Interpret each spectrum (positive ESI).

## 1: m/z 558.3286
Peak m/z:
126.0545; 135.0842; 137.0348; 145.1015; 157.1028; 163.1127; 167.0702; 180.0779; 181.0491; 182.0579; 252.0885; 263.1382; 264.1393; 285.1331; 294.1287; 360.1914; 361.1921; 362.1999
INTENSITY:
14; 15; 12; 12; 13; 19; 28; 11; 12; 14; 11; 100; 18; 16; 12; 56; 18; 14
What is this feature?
Best ion formula, uncertain: C29H44N5O6+. Confidence 0.59. Retention time: 200 s.
Peaks: 126.0545: C6H8NO2+; 137.0348: C6H5N2O2+; 145.1015: C11H13+; 163.1127: C11H15O+; 167.0702: C9H11O3+; 180.0779: C10H12O3+•; 181.0491: C9H9O4+; 252.0885: C13H10N5O+; 263.1382: C14H19N2O3+; 294.1287: C22H16N+; 360.1914: C19H26N3O4+; 362.1999: C23H26N2O2+•

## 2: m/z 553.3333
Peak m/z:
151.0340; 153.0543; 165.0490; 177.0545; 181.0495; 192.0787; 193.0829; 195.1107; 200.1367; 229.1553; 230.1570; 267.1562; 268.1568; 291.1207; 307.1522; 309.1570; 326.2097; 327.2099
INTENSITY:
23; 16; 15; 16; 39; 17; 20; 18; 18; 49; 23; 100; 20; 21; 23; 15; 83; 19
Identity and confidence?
Best ion formula, uncertain: C26H45N6O7+. The call may need more than this one scan. Confidence 0.71. Retention time: 192 s.
Peaks: 151.0340: C3H7N2O5+; 153.0543: C8H9O3+; 177.0545: C10H9O3+; 181.0495: C9H9O4+; 192.0787: C11H12O3+•; 229.1553: C11H21N2O3+
Ranked candidates for C26H44N6O7 [M+H]+: CC(C)CC(N)C(=O)N1CCCC1C(=O)NC(C(=O)N1CCCC1C(=O)NC(CCC(N)=O)C(=O)O)C(C)C: 0.27; CCC(C)C(N)C(=O)N1CCCC1C(=O)NC(C(=O)N1CCCC1C(=O)NC(CCC(N)=O)C(=O)O)C(C)C (in silico): 0.04; not listed: 0.69

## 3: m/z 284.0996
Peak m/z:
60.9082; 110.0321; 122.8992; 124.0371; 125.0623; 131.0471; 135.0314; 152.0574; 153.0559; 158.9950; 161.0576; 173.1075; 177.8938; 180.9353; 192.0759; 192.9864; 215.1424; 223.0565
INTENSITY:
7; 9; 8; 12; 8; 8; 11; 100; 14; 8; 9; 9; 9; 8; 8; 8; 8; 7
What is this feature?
C10H14N5O5+; most likely C10H13N5O5 as [M+H]+. No structure assigned. Likely class: Purine nucleosides. Confidence 0.88. Retention time: 43 s.
Peaks: 135.0314: C7H5NO2+•; 152.0574: C5H6N5O+; 192.0759: C9H10N3O2+
Ranked candidates for C10H13N5O5 [M+H]+: Guanosine, Nc1nc2c(ncn2C2OC(CO)C(O)C2O)c(=O)[nH]1: 0.10; not listed: 0.90

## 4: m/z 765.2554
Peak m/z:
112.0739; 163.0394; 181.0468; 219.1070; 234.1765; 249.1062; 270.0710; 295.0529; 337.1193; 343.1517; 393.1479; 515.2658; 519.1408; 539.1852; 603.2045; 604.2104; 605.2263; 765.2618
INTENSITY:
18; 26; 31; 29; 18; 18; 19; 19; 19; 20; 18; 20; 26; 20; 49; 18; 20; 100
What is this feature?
[M+Na]+ of C34H46O18; a weak lead is Eleutheroside E, COc1cc(C2OCC3C(c4cc(OC)c(OC5OC(CO)C(O)C(O)C5O)c(OC)c4)OCC23)cc(OC)c1OC1OC(CO)C(O)C(O)C1O or something close to it. A better scan would help confirm this. Confidence 0.52. Retention time: 182 s.
Peaks: 163.0394: C9H7O3+; 181.0468: C7H10NaO4+; 515.2658: C29H39O8+; 539.1852: C27H32NaO10+; 603.2045: C28H36NaO13+; 765.2618: C34H46NaO18+ (precursor)
Ranked candidates for C34H46O18 [M+Na]+: Eleutheroside E, COc1cc(C2OCC3C(c4cc(OC)c(OC5OC(CO)C(O)C(O)C5O)c(OC)c4)OCC23)cc(OC)c1OC1OC(CO)C(O)C(O)C1O: 0.52; not listed: 0.48

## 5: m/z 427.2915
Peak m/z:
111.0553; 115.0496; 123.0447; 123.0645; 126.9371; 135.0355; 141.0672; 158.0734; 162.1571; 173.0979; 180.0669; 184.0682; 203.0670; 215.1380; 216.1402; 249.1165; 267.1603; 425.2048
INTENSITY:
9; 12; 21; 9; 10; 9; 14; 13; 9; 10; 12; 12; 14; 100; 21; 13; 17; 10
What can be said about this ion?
Fragments with one fitting formula: 123.0447 C7H7O2+, 115.0496 C4H7N2O2+, 111.0553 C5H7N2O+. Retention time: 181 s.

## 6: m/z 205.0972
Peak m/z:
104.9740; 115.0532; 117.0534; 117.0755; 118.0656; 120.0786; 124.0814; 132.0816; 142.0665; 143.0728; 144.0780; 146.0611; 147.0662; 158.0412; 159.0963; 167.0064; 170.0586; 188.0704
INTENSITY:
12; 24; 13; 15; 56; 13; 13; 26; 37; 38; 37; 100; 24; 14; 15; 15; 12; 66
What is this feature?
C11H13N2O2+; most likely C11H12N2O2 as [M+H]+. No structure assigned. Retention time: 106 s.

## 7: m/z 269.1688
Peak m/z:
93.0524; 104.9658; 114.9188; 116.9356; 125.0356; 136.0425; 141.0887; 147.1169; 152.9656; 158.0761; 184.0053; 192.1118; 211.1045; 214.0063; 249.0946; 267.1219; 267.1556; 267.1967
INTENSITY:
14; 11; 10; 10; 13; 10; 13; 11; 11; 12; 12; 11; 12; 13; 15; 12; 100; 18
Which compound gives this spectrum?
Fragments with one fitting formula: 147.1169 C11H15+. Retention time: 57 s.

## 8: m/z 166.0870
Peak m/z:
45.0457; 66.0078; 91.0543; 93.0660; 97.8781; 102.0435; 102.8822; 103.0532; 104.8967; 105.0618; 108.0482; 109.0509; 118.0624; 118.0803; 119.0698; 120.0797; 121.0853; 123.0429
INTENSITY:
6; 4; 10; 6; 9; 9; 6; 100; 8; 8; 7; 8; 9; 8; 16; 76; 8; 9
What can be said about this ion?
C9H12NO2+; most likely C9H11NO2 as [M+H]+. No structure assigned. A better scan would help confirm this. Confidence 0.82. Retention time: 44 s.
Peaks: 91.0543: C7H7+; 103.0532: C8H7+; 120.0797: C8H10N+

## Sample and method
Study organism: Homo sapiens
MS platform: maXis
Preparation in this study: Swabs of laptop surface extracted and analysed by LC-MS/MS on a Bruker maXis instrument.
Study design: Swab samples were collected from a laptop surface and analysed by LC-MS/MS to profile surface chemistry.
Run details: setting: laptop surface; material: laptop surface swab
Dataset: laptop v3
